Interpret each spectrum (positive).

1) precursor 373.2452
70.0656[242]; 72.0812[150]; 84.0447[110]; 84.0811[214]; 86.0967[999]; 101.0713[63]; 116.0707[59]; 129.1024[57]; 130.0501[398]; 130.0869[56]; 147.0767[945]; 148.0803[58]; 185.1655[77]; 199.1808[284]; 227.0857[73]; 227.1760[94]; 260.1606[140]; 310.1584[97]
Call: [M+H]+ of C17H32N4O5; a weak lead is Ile-Ile-Gln, CCC(C)C(N)C(=O)NC(C(=O)NC(CCC(N)=O)C(=O)O)C(C)CC or something close to it. Observed at 68 s.
Candidates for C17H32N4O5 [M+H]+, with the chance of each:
  0.12 Ile-Ile-Gln, CCC(C)C(N)C(=O)NC(C(=O)NC(CCC(N)=O)C(=O)O)C(C)CC
  0.04 Ile-Leu-Gln, CCC(C)C(N)C(=O)NC(CC(C)C)C(=O)NC(CCC(N)=O)C(=O)O
  0.03 Leu-Leu-Gln, CC(C)CC(N)C(=O)NC(CC(C)C)C(=O)NC(CCC(N)=O)C(=O)O
  0.81 none of these
Fragment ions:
  m/z 70.0656 C4H8N+
  m/z 72.0812 C4H10N+
  m/z 84.0447 C4H6NO+
  m/z 84.0811 C5H10N+
  m/z 86.0967 C5H12N+
  m/z 101.0713 C4H9N2O+
  m/z 116.0707 C5H10NO2+
  m/z 129.1024 C6H13N2O+
  m/z 130.0501 C5H8NO3+
  m/z 130.0869 C6H12NO2+
  m/z 147.0767 C5H11N2O3+
  m/z 185.1655 C10H21N2O+
  m/z 199.1808 C11H23N2O+
  m/z 227.1760 C12H23N2O2+
  m/z 260.1606 C11H22N3O4+

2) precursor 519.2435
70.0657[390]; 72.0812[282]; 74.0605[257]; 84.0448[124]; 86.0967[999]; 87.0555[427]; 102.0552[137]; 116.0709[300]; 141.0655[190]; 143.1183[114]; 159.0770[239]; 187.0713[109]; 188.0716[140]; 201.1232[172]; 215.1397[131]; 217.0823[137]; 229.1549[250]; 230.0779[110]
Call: Best ion formula, uncertain: C23H36N4NaO8+. This ion alone may not settle the call. Observed at 68 s.
Fragment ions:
  m/z 70.0657 C4H8N+
  m/z 72.0812 C4H10N+
  m/z 74.0605 C3H8NO+
  m/z 84.0448 C4H6NO+
  m/z 86.0967 C5H12N+
  m/z 87.0555 C3H7N2O+
  m/z 102.0552 C4H8NO2+
  m/z 116.0709 C5H10NO2+
  m/z 141.0655 C6H9N2O2+
  m/z 143.1183 C7H15N2O+
  m/z 159.0770 C6H11N2O3+
  m/z 187.0713 C7H11N2O4+
  m/z 188.0716 C11H10NO2+
  m/z 201.1232 C9H17N2O3+
  m/z 217.0823 C8H13N2O5+
  m/z 229.1549 C11H21N2O3+

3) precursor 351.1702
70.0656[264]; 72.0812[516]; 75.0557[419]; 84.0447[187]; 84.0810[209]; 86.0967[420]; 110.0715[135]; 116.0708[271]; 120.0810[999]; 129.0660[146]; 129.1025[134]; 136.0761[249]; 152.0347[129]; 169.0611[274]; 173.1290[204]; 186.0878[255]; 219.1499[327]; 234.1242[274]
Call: Ranked ion formulas (unconfirmed): C21H23N2O3+, score 0.64. The first would be C21H22N2O3 as [M+H]+. Under C21H23N2O3+: fragments: 219.1499 C13H19N2O+, 169.0611 C7H9N2O3+, 152.0347 C7H6NO3+, 136.0761 C8H10NO+, 129.1025 C6H13N2O+, 129.0660 C5H9N2O2+, 116.0708 C5H10NO2+, 86.0967 C5H12N+, 84.0810 C5H10N+, 84.0447 C4H6NO+, 75.0557 C2H7N2O+, 72.0812 C4H10N+, 70.0656 C4H8N+. Observed at 69 s.

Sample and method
Species: Mus musculus
Mass spectrometer: Q Exactive
Preparation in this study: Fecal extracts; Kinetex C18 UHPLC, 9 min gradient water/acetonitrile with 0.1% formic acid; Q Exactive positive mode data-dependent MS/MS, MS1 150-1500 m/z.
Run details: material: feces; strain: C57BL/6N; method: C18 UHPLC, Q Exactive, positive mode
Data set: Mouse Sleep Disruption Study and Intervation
